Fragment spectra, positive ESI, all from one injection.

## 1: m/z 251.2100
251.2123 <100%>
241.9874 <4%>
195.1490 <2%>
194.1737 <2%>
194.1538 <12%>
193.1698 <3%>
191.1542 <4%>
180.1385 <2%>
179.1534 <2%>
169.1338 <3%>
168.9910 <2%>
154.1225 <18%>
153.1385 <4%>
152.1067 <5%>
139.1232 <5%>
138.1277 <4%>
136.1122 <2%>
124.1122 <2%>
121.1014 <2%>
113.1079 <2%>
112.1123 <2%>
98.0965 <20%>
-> Ranked ion formulas (unconfirmed): C15H27N2O+ 0.74. The first would be C15H26N2O as [M+H]+. If C15H27N2O+: main product ions: 195.1490 C11H19N2O+, 194.1538 C12H20NO+, 193.1698 C12H21N2+, 191.1542 C12H19N2+, 180.1385 C11H18NO+, 179.1534 C11H19N2+, 169.1338 C9H17N2O+, 154.1225 C9H16NO+, 153.1385 C9H17N2+, 152.1067 C9H14NO+, 139.1232 C8H15N2+, 138.1277 C9H16N+, 136.1122 C9H14N+, 124.1122 C8H14N+, 121.1014 C9H13+, 113.1079 C6H13N2+, 112.1123 C7H14N+, 98.0965 C6H12N+. Observed at 5130 s.

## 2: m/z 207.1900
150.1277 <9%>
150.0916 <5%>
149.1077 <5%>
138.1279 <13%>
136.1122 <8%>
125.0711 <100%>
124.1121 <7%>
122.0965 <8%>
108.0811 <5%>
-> Unassigned. Observed at 5134 s.

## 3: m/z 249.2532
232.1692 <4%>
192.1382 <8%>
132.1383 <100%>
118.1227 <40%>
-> By mass alone: 132.1383 C7H18NO+, 118.1227 C6H16NO+. Observed at 5159 s.

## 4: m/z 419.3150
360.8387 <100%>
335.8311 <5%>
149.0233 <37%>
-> Likely formula C26H42O4 ([M+H]+, ion C26H43O4+). Some main peaks are unassigned, so the spectrum may be mixed. Observed at 5169 s.

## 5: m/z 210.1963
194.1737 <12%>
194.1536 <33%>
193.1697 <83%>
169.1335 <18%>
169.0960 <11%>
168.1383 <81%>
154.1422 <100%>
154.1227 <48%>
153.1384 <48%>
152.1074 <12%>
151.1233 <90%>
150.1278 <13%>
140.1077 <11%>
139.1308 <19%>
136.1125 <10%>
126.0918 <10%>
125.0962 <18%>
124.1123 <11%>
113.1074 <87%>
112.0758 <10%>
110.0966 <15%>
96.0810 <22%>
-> Composition C12H24N3+; not identified further. This scan alone may not settle the call. Observed at 5164 s.

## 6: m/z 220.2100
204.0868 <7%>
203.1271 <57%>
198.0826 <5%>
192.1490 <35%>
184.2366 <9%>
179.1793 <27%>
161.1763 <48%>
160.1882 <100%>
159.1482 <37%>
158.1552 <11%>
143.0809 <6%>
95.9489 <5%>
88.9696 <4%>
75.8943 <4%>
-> Neutral losses: C2H4O2 to 160.1882. Observed at 5121 s.

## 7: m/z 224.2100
207.1860 <17%> "C13H23N2+ loss of NH3"
182.1539 <36%>
182.1184 <7%>
181.1700 <14%> "C11H21N2+ loss of C2H5N"
167.1542 <76%> "C10H19N2+ loss of C3H7N"
164.1434 <100%> "C11H18N+ loss of C2H8N2"
164.1071 <18%>
153.1380 <16%> "C9H17N2+ loss of C4H9N"
152.1432 <23%> "C10H18N+ loss of C3H8N2"
141.1386 <7%> "C8H17N2+ loss of C5H9N"
138.1276 <20%> "C9H16N+ loss of C4H10N2"
127.1225 <12%> "C7H15N2+ loss of C6H11N"
125.1074 <27%> "C7H13N2+ loss of C6H13N"
124.1118 <13%> "C8H14N+"
112.1118 <9%> "C7H14N+"
110.0969 <12%> "C7H12N+"
100.1120 <9%> "C6H14N+"
98.0965 <16%> "C6H12N+"
-> Likely formula C13H25N3 ([M+H]+, ion C13H26N3+). Confidence 0.86. Observed at 5146 s.
Chance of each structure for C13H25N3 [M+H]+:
- 11% CC(C)C1N2CC3(C)CN1CC(C)(C2)C3N
- 89% not listed

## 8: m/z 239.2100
239.2115 <100%> "C14H27N2O+ precursor"
222.1849 <14%> "C14H24NO+ loss of NH3"
221.2011 <8%> "C14H25N2+ loss of H2O"
197.0404 <6%>
196.1692 <12%> "C12H22NO+ loss of C2H5N"
196.0393 <3%>
182.1537 <36%> "C11H20NO+ loss of C3H7N"
179.0266 <3%>
178.1590 <3%> "C12H20N+ loss of C2H7NO"
164.1433 <6%> "C11H18N+ loss of C3H9NO"
140.1262 <3%>
139.1229 <3%> "C8H15N2+"
139.1118 <6%> "C9H15O+"
138.1276 <6%> "C9H16N+"
138.0004 <3%>
127.1309 <4%>
126.1277 <5%> "C8H16N+"
125.0961 <4%> "C8H13O+"
124.1120 <7%> "C8H14N+"
116.9680 <4%>
98.0965 <4%> "C6H12N+"
-> Likely formula C14H26N2O ([M+H]+, ion C14H27N2O+). Confidence 0.71. Observed at 5126 s.

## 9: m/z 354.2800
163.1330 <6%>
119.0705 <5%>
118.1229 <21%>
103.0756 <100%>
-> By mass alone: 163.1330 C8H19O3+, 119.0705 C5H11O3+, 118.1229 C6H16NO+. Observed at 5175 s.

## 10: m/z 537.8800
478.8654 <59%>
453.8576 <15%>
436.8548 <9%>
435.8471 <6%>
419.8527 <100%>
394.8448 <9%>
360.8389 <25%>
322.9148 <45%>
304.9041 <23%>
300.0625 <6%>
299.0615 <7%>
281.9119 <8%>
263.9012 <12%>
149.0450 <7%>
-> Reads as inorganic or metal-containing ion. Confidence 0.80. Observed at 5147 s.

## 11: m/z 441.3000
441.2965 <100%> "C26H42NaO4+ precursor"
435.5325 <1%>
435.3405 <1%>
428.8007 <1%>
408.3266 <1%>
315.1563 <10%> "C17H24NaO4+"
283.2595 <1%>
209.2472 <1%>
185.0808 <1%> "C9H13O4+"
171.0048 <2%>
168.9913 <1%>
133.1288 <1%>
129.0540 <3%> "C6H9O3+"
120.9698 <1%>
120.1239 <1%>
111.0442 <9%> "C6H7O2+"
109.1014 <2%> "C8H13+"
106.9046 <1%>
101.0598 <5%> "C5H9O2+"
97.1008 <2%> "C7H13+"
96.0754 <1%>
95.0857 <3%> "C7H11+"
-> Tentatively Diisononyl phthalate, CC(C)CCCCCCOC(=O)c1ccccc1C(=O)OCCCCCCC(C)C or a related isomer (C26H42O4, [M+Na]+). Confidence 0.63. Observed at 5121 s.
Chance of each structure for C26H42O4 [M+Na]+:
- 31% Diisononyl phthalate, CC(C)CCCCCCOC(=O)c1ccccc1C(=O)OCCCCCCC(C)C
- 69% not listed

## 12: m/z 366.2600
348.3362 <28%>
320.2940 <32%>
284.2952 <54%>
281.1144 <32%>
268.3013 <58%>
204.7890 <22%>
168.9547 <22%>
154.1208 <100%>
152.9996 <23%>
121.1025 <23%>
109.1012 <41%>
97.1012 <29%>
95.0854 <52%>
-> By mass alone: 109.1012 C8H13+, 97.1012 C7H13+, 95.0854 C7H11+. Observed at 5161 s.

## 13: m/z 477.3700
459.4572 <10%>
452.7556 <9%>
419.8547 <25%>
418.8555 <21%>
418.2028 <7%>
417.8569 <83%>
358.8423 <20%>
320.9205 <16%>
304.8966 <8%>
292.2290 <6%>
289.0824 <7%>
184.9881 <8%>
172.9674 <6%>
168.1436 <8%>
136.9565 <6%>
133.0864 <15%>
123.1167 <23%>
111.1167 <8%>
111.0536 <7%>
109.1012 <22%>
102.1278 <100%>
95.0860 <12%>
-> By mass alone: 123.1167 C9H15+, 111.1167 C8H15+, 109.1012 C8H13+, 102.1278 C6H16N+, 95.0860 C7H11+. Observed at 5128 s.

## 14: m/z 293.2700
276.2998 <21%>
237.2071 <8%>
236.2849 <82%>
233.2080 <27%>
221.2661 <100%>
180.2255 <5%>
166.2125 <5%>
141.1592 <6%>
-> Composition C17H33N4+; not identified further. This scan alone may not settle the call. Some main peaks are unassigned, so the spectrum may be mixed. Observed at 5172 s.

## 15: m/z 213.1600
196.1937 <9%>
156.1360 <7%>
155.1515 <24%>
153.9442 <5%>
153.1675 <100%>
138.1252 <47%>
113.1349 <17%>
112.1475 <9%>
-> Composition C11H21N2O2+; not identified further. This scan alone may not settle the call. Some main peaks are unassigned, so the spectrum may be mixed. Observed at 5146 s.

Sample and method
Source: Homo sapiens
Acquired on: LTQ Orbitrap Velos
Treatment: icMERS-CoV infection
Method: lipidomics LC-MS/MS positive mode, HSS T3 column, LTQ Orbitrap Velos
Material: primary human airway epithelial cells
Time: 36 h
Data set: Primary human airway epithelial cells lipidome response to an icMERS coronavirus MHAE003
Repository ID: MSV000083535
